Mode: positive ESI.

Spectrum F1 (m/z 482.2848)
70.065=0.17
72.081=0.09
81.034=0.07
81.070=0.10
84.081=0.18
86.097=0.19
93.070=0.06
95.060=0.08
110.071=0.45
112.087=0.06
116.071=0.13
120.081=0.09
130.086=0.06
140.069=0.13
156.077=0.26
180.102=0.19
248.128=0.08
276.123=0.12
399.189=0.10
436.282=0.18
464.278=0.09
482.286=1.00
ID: Neutral losses: CH2O2 to 436.282. The ion is C24H40N3O7+. Class: Carboxylic acids and derivatives. A better scan would help confirm this. RT 2.8 min.

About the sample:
Species: Mus musculus
MS platform: Q Exactive
Preparation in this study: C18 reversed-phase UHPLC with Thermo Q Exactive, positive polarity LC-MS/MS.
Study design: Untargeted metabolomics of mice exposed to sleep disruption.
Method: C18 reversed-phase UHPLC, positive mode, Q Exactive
Treatment: sleep disruption (group not specified)
Strain: C57BL/6N
Data set: ONR MouseStudy
Keywords: Sleep disruption
